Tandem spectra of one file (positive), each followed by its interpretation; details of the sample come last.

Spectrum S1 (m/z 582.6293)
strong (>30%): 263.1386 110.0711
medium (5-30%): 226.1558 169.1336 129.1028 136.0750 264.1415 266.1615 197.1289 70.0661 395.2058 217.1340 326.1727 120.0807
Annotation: By mass alone: 129.1028 C6H13N2O+, 120.0807 C8H10N+. Retention time: 4.1 min.

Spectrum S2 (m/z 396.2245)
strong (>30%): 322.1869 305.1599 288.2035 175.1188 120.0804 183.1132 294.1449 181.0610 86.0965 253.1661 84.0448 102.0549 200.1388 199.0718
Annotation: Precursor loses C3H9NO2 to 305.1599. By mass alone: 120.0804 C8H10N+, 102.0549 C4H8NO2+, 86.0965 C5H12N+, 84.0448 C4H6NO+. Retention time: 4.1 min.

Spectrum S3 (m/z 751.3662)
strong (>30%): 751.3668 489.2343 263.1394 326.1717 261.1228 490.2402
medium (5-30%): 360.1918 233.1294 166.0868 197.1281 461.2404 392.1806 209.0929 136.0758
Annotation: Likely CC(C)C(NC(=O)C1CCCN1C(=O)C(N)Cc1ccc(O)cc1)C(=O)NC(CCC(=O)O)C(=O)N1CCCC1C(=O)NC(Cc1ccccc1)C(=O)O or a close isomer (C38H50N6O10, [M+H]+). Class: Carboxylic acids and derivatives. Retention time: 4.1 min.
Peaks:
751.3668 C38H51N6O10+ (precursor)
489.2343 C24H33N4O7+
392.1806 C19H26N3O6+
360.1918 C19H26N3O4+
326.1717 C15H24N3O5+
263.1394 C14H19N2O3+
261.1228 C14H17N2O3+
233.1294 C13H17N2O2+
209.0929 C10H13N2O3+
197.1281 C10H17N2O2+
166.0868 C9H12NO2+
136.0758 C8H10NO+
Chance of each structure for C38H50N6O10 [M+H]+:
77% CC(C)C(NC(=O)C1CCCN1C(=O)C(N)Cc1ccc(O)cc1)C(=O)NC(CCC(=O)O)C(=O)N1CCCC1C(=O)NC(Cc1ccccc1)C(=O)O
23% not listed

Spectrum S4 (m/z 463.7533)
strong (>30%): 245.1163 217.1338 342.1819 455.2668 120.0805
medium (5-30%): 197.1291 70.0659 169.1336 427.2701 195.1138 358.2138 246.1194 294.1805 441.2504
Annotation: By mass alone: 169.1336 C9H17N2O+, 120.0805 C8H10N+, 70.0659 C4H8N+. Retention time: 4.1 min.

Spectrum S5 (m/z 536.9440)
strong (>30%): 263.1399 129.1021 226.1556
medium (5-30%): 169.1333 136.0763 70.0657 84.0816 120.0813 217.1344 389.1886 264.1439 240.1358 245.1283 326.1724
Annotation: By mass alone: 136.0763 C8H10NO+, 120.0813 C8H10N+, 84.0816 C5H10N+, 70.0657 C4H8N+. Retention time: 4.2 min.

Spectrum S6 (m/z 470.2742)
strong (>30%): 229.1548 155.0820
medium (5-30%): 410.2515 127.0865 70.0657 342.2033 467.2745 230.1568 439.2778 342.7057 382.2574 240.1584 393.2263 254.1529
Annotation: Precursor loses C2H4O2 to 410.2515. By mass alone: 70.0657 C4H8N+. Retention time: 4.1 min.

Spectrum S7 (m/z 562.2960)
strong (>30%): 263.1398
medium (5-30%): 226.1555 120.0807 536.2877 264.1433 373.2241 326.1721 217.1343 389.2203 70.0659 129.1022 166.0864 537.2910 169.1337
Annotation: By mass alone: 169.1337 C9H17N2O+, 120.0807 C8H10N+, 70.0659 C4H8N+. Retention time: 4.2 min.

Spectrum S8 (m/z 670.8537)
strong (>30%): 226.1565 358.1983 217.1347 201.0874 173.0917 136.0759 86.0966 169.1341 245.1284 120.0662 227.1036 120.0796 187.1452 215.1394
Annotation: By mass alone: 173.0917 C7H13N2O3+, 169.1341 C9H17N2O+, 136.0759 C8H10NO+, 120.0662 C4H10NO3+, 86.0966 C5H12N+. Retention time: 4.2 min.

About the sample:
Source given for the study: food fermentation metagenome
Mass spectrometer: maXis
Preparation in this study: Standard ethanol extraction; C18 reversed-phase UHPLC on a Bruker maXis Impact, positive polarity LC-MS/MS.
Material: pecorino cheese
Extract: ethanol
Food category: Cheese_sheep_hard
Method: C18 RP-UHPLC, positive, maXis Impact
Study: GFOP - Food - Plate7 cheese
Keywords: Global FoodOmics Food cheese untargeted
